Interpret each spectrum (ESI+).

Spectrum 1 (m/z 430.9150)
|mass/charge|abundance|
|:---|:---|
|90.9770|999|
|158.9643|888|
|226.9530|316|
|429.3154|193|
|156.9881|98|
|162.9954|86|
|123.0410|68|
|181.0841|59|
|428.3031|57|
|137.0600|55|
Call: Reads as salt cluster ion (C6H6O12Na7+). Confidence 0.84. RT = 702 s

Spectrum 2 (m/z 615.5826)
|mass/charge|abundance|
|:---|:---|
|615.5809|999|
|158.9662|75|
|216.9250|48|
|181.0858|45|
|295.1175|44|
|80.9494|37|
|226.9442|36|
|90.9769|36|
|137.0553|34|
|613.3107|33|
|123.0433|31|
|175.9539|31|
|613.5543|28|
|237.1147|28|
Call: Reads as inorganic or metal-containing ion. A better scan would help confirm this. Confidence 0.78. RT = 712 s

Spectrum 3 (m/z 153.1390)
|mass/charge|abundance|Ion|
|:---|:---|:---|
|153.1398|999|precursor|
|96.0812|100|C6H10N+|
|125.1074|95|C7H13N2+|
|110.0720|48||
|111.0910|40|C6H11N2+|
|107.0638|35||
|124.0904|32||
|79.0569|29||
|136.0963|27||
Call: Composition C9H17N2+; not identified further. Class: Azepanes. A better scan would help confirm this. Confidence 0.93. RT = 727 s

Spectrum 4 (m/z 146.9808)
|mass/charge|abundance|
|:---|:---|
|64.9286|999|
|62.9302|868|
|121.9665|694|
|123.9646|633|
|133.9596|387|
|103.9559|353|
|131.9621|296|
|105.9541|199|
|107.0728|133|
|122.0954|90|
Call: Reads as inorganic or metal-containing ion. Confidence 0.80. RT = 728 s

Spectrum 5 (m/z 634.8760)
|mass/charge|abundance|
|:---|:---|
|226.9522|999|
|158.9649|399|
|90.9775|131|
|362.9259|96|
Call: Reads as inorganic or metal-containing ion. Confidence 0.80. RT = 729 s

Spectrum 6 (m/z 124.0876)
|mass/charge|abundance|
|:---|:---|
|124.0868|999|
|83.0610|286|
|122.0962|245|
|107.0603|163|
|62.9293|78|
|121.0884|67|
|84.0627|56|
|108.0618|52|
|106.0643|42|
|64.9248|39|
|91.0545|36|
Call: Composition C6H10N3+; not identified further. RT = 730 s

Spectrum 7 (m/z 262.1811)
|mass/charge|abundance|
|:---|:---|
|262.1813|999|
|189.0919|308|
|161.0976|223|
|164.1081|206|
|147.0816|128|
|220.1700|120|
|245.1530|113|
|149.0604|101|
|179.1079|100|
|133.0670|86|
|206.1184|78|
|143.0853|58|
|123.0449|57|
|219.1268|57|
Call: Composition C16H24NO2+; not identified further. A better scan would help confirm this. RT = 730 s

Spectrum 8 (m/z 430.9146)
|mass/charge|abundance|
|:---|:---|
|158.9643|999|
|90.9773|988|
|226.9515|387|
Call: Reads as salt cluster ion (C6H6O12Na7+). Confidence 0.84. RT = 730 s

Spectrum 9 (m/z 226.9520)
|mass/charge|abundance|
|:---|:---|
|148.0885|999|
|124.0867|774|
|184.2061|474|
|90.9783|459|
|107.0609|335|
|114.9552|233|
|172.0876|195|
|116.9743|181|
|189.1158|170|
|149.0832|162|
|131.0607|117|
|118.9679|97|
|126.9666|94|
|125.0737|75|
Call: Reads as inorganic or metal-containing ion. A better scan would help confirm this. Confidence 0.77. RT = 731 s

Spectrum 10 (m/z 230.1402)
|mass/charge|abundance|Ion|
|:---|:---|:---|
|230.1395|999|precursor|
|124.0872|905|C6H10N3+|
|148.0872|447|C8H10N3+|
|107.0615|285||
|149.0815|266|C7H9N4+|
|213.1141|113|C12H13N4+|
|189.1152|101||
|128.9624|94||
|172.0852|91||
|66.0355|77||
|80.0512|77||
|117.9610|71||
|116.9529|64||
|150.9568|56||
Call: Tentative composition C12H16N5+. A better scan would help confirm this. Confidence 0.88. RT = 733 s

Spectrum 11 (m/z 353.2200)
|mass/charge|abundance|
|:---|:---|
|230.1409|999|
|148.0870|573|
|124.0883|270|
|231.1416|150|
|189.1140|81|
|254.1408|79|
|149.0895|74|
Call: Reads as magnesium adduct ion (MgC13H35N3O4S+). A better scan would help confirm this. Confidence 0.69. RT = 734 s

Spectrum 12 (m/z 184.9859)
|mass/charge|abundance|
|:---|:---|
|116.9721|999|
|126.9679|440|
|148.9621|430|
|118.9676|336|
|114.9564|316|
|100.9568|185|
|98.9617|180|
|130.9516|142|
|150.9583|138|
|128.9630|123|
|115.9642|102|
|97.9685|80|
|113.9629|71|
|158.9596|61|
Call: Reads as inorganic or metal-containing ion. Confidence 0.80. RT = 735 s

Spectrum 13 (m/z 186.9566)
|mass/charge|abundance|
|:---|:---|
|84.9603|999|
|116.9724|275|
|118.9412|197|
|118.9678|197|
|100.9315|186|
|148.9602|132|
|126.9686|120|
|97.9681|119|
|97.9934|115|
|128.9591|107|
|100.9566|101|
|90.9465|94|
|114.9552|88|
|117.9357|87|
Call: Reads as inorganic or metal-containing ion. Confidence 0.80. RT = 746 s

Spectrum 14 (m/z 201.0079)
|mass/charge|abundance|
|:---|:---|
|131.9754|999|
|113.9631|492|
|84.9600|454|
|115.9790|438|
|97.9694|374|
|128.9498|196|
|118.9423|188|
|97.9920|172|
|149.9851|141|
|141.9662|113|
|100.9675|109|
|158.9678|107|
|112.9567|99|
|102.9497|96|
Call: Reads as inorganic or metal-containing ion. Confidence 0.80. RT = 747 s

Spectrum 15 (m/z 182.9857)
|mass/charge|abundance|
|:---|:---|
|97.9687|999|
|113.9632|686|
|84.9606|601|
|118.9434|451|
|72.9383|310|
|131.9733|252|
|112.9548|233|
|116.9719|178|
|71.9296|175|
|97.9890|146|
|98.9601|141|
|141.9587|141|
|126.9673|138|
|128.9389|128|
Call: Reads as inorganic or metal-containing ion. Confidence 0.80. RT = 748 s

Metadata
Acquired on: maXis
Run details: run type: blank; method: C18 positive ESI maXis
Title: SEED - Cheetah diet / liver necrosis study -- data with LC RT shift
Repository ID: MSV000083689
